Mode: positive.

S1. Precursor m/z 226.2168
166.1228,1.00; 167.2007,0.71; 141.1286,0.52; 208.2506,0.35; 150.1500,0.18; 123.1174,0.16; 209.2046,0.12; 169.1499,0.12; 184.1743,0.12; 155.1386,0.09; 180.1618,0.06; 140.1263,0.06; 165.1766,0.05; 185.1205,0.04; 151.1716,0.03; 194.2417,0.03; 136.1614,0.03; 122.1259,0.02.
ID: Best ion formula, uncertain: C14H28NO+. This scan alone may not settle the call. Observed at 1470 s.

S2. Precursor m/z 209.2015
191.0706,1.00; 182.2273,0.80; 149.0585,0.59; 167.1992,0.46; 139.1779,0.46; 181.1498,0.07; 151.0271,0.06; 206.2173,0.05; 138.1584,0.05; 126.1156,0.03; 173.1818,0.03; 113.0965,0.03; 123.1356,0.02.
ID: Best ion formula, uncertain: C13H25N2+. This scan alone may not settle the call. Observed at 1433 s.

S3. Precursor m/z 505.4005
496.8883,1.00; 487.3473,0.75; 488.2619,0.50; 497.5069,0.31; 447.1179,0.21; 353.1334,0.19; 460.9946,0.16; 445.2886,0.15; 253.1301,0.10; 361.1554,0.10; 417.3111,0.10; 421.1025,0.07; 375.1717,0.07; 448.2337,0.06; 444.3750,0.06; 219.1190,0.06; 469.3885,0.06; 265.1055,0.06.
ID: Best ion formula, uncertain: C30H53N2O4+. This scan alone may not settle the call. Much of the strong signal is not assigned to this ion. Observed at 1466 s.

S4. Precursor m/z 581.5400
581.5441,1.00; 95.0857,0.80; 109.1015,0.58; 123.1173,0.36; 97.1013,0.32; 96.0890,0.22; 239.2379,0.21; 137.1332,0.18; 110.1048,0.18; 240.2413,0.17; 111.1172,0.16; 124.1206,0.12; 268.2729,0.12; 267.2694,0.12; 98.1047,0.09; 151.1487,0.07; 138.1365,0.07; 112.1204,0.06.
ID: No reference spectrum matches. Formula: undetermined. By mass alone: 151.1487 C11H19+, 137.1332 C10H17+, 123.1173 C9H15+, 111.1172 C8H15+, 109.1015 C8H13+, 97.1013 C7H13+, 95.0857 C7H11+. Observed at 1443 s.

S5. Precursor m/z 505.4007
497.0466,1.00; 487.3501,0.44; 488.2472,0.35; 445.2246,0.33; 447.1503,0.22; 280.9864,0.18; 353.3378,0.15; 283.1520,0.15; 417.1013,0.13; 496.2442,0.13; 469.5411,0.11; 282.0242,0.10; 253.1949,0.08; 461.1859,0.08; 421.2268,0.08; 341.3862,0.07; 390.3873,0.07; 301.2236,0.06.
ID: Best ion formula, uncertain: C30H53N2O4+. This scan alone may not settle the call. Observed at 1436 s.

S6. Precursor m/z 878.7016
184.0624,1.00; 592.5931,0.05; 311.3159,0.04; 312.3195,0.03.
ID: Best ion formula, uncertain: C52H97NO7P+. Much of the strong signal is not assigned to this ion. Observed at 1424 s.

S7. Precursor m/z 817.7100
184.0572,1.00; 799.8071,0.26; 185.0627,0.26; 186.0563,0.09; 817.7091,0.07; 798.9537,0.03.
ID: Best ion formula, uncertain: C47H96N2O6P+. What was isolated is the M+2 isotope of that ion. Observed at 1445 s.

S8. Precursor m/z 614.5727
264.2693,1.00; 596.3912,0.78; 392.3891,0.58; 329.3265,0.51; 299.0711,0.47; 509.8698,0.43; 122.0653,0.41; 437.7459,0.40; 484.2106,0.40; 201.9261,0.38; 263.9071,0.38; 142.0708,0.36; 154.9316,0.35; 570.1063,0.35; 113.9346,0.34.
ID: Best ion formula, uncertain: C37H76NO5+. Observed at 1445 s.

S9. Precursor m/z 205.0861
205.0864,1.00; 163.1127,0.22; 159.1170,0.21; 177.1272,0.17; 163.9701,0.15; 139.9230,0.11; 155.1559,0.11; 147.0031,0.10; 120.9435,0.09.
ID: Best ion formula, uncertain: C12H13O3+. This scan alone may not settle the call. Observed at 1467 s.

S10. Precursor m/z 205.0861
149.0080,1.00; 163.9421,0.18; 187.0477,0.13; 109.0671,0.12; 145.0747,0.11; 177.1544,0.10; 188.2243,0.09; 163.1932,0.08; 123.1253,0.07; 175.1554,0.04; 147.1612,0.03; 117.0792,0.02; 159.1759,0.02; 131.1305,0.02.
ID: The ion is C12H13O3+. This scan alone may not settle the call. Much of the strong signal is not assigned to this ion. Observed at 1434 s.

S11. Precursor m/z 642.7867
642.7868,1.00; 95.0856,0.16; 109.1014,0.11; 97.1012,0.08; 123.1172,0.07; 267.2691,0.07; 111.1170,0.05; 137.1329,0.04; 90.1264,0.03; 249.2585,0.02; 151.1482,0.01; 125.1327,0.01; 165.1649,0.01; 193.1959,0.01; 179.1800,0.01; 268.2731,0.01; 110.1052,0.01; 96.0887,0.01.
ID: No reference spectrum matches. Formula: undetermined. By mass alone: 165.1649 C12H21+, 151.1482 C11H19+, 137.1329 C10H17+, 125.1327 C9H17+, 123.1172 C9H15+, 111.1170 C8H15+, 109.1014 C8H13+, 97.1012 C7H13+, 95.0856 C7H11+. Observed at 1486 s.

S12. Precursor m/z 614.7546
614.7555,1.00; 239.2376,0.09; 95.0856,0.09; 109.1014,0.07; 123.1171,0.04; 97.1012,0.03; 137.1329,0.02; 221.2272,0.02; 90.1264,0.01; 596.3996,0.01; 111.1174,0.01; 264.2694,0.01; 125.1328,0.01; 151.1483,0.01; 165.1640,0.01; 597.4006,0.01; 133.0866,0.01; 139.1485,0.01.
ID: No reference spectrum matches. Formula: undetermined. By mass alone: 165.1640 C12H21+, 151.1483 C11H19+, 139.1485 C10H19+, 137.1329 C10H17+, 133.0866 C6H13O3+, 125.1328 C9H17+, 123.1171 C9H15+, 111.1174 C8H15+, 109.1014 C8H13+, 97.1012 C7H13+, 95.0856 C7H11+. Observed at 1436 s.

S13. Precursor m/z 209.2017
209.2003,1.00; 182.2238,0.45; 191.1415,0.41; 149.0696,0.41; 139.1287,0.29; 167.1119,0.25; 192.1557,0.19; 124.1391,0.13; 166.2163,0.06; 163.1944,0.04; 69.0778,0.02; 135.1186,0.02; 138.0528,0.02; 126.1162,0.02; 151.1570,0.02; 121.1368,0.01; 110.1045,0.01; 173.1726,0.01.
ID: The ion is C13H25N2+. This scan alone may not settle the call. Observed at 1412 s.

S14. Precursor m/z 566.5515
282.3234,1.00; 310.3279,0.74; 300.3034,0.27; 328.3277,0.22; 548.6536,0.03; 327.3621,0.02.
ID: The ion is C36H72NO3+. This scan alone may not settle the call. Much of the strong signal is not assigned to this ion. Observed at 1409 s.

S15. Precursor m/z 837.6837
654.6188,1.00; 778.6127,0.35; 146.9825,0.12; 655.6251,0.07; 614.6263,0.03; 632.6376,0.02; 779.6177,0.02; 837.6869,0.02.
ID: Probably SM 42:1;O2, C47H95N2O6P, as [M+Na]+. (p = 0.83). Observed at 1445 s.
Peaks:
- m/z 837.6869 C47H95N2NaO6P+ precursor
- m/z 778.6127 C44H86NNaO6P+ loss of C3H9N
- m/z 146.9825 C2H5NaO4P+

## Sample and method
Instrument: LTQ Velos ETD
Run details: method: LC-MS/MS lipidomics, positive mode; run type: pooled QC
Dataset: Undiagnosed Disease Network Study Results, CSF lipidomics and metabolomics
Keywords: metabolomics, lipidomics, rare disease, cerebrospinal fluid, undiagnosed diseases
